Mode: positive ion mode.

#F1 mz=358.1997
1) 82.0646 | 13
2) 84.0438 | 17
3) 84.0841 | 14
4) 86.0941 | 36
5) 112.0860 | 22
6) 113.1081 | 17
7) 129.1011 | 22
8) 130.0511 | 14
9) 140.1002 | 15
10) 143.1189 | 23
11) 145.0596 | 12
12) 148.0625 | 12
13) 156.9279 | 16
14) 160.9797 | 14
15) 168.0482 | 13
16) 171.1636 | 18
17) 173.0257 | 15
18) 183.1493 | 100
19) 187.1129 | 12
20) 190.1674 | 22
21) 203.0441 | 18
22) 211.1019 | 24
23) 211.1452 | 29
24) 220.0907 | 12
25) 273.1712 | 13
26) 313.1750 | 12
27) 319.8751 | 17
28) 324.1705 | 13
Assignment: Best ion formula, uncertain: C16H28N3O6+. A better scan would help confirm this. Eluted at 1.3 min.

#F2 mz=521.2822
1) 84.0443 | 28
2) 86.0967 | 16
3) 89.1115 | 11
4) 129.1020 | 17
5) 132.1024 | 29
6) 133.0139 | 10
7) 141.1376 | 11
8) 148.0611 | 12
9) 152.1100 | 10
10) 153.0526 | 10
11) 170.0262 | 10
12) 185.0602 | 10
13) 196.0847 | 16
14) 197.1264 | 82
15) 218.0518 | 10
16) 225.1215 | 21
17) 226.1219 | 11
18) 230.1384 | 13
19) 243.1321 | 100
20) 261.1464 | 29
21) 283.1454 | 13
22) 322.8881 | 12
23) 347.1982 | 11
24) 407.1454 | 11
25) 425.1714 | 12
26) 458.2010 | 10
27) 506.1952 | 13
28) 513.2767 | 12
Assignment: Best ion formula, uncertain: C22H41N4O10+. Another ion of the same compound would help confirm this. Eluted at 1.5 min.

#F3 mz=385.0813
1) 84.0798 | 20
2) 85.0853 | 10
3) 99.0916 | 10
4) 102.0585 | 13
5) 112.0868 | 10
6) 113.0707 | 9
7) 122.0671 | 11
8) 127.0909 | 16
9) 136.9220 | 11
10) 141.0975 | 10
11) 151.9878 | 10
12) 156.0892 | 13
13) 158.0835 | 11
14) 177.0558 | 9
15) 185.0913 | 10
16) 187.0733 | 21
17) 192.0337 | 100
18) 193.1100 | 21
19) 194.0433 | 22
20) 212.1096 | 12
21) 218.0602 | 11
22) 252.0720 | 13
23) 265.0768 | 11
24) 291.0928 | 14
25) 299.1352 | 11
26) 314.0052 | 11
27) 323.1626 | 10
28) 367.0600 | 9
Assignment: By mass alone: 113.0707 C5H9N2O+, 112.0868 C5H10N3+, 99.0916 C5H11N2+, 84.0798 C5H10N+. Often a marker: 84.0798 (lysine or pipecolate immonium); isomers are possible. Formula: undetermined. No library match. Eluted at 2.1 min.

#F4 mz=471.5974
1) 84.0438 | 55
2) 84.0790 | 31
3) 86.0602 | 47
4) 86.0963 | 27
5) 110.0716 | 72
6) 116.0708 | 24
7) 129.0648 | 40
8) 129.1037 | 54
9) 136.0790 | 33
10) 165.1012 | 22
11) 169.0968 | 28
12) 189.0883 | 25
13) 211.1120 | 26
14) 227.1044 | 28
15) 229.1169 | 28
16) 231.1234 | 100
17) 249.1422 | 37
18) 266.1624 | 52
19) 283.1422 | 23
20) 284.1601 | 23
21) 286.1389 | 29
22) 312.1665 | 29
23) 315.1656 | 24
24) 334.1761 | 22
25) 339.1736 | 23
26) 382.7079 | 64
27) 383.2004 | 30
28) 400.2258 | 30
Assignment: By mass alone: 116.0708 C5H10NO2+, 86.0963 C5H12N+, 86.0602 C4H8NO+, 84.0438 C4H6NO+. Often a marker: 86.0963 (leucine or isoleucine immonium), 84.0438 (glutamate or glutamine fragment); isomers are possible. Formula: undetermined. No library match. Eluted at 2.2 min.

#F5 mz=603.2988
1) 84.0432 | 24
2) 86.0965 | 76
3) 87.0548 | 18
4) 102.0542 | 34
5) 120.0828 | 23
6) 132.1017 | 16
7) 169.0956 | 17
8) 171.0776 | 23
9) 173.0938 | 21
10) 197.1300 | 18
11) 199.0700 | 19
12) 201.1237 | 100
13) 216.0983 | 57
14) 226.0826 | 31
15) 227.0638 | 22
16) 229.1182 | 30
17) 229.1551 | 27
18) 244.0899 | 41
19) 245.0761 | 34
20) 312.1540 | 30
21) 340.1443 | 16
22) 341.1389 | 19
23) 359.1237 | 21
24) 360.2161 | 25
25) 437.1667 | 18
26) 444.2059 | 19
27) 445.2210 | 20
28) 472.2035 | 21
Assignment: Assigned ions: 216.0983 C8H14N3O4+, 201.1237 C9H17N2O3+, 86.0965 C5H12N+. Best ion formula, uncertain: C25H43N6O11+. Eluted at 2.6 min.

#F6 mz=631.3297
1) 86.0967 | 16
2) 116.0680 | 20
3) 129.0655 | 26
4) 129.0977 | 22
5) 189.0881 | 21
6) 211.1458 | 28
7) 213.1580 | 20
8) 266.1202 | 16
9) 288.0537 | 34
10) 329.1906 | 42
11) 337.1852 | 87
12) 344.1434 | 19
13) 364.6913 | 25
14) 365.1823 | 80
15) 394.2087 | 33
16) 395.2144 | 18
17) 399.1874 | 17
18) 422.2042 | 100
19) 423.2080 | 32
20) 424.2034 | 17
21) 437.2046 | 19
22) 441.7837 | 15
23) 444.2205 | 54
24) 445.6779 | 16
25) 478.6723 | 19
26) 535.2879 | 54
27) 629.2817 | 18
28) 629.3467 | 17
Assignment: By mass alone: 129.0655 C5H9N2O2+, 86.0967 C5H12N+. Often a marker: 86.0967 (leucine or isoleucine immonium); isomers are possible. Formula: undetermined. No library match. Eluted at 2.6 min.

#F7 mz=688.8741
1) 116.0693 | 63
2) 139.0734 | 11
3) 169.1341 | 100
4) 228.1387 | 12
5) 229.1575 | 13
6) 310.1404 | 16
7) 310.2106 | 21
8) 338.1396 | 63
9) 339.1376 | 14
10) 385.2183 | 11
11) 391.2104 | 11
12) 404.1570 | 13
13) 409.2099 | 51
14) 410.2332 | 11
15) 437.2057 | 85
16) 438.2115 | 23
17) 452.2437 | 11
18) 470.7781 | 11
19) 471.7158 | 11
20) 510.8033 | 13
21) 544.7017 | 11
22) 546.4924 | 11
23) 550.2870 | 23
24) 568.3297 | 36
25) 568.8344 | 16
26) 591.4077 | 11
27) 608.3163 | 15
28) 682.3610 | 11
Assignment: By mass alone: 169.1341 C9H17N2O+. Formula: undetermined. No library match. Eluted at 3.0 min.

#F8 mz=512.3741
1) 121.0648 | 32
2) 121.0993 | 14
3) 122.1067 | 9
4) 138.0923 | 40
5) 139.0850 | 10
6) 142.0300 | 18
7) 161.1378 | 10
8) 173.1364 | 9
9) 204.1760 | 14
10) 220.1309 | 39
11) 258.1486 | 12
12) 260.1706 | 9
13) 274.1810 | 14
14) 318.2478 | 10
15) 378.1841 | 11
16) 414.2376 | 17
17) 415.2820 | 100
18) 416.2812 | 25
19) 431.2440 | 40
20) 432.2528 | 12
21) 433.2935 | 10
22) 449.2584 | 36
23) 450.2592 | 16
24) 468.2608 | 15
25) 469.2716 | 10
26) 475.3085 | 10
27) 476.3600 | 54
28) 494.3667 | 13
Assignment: Fragment formulas: 416.2812 C25H38NO4+, 415.2820 C26H39O4+, 274.1810 C17H24NO2+, 258.1486 C16H20NO2+, 121.0648 C8H9O+. Best ion formula, uncertain: C32H50NO4+. Eluted at 6.0 min.

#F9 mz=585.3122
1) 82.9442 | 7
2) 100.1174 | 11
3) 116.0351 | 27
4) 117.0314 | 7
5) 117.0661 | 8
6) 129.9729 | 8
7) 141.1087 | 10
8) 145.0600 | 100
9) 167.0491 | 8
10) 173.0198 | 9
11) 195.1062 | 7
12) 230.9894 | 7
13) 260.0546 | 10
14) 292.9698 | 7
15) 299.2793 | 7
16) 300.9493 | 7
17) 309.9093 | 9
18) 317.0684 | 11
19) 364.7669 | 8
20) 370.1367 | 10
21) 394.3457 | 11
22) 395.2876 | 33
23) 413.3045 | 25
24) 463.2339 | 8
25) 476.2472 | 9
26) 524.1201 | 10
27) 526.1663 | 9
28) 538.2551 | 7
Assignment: By mass alone: 145.0600 C5H9N2O3+, 116.0351 C4H6NO3+. Formula: undetermined. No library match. Eluted at 6.3 min.

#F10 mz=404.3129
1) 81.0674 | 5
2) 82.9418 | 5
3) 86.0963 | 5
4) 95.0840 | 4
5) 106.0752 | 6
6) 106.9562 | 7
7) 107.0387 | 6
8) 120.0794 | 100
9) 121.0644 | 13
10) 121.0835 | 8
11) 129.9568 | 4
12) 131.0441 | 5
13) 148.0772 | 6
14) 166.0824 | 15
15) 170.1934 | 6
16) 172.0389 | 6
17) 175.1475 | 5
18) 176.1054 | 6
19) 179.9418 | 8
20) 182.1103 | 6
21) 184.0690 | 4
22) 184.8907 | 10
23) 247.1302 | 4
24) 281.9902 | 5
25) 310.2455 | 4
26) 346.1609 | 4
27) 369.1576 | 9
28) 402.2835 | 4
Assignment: Main product ions: 176.1054 C9H15NNaO+, 121.0644 C8H9O+. Best ion formula, uncertain: C23H43NNaO3+. Eluted at 7.0 min.

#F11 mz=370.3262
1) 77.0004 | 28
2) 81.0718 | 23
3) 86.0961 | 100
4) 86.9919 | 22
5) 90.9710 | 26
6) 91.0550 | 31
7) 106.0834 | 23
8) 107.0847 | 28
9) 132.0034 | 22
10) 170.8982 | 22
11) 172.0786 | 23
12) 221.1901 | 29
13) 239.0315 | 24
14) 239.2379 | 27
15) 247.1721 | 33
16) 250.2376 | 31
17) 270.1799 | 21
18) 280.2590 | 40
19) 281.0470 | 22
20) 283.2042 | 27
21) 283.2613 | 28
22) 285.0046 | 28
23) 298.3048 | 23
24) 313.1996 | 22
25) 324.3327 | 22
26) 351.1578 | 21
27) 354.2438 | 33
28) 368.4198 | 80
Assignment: By mass alone: 107.0847 C8H11+, 91.0550 C7H7+, 86.0961 C5H12N+. Often a marker: 91.0550 (benzyl or tropylium), 86.0961 (leucine or isoleucine immonium); isomers are possible. Formula: undetermined. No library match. Eluted at 7.0 min.

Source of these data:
Source: Bacteroides fragilis
Mass spectrometer: maXis
Sample metadata: extract: methanol; material: bacterial culture; method: polar C18 reverse phase, positive ESI, maXis Q-ToF; time: 72 h anaerobic incubation; medium: fecal culture medium with bile salts; strain: Bacteroides fragilis CL07T00C01
Data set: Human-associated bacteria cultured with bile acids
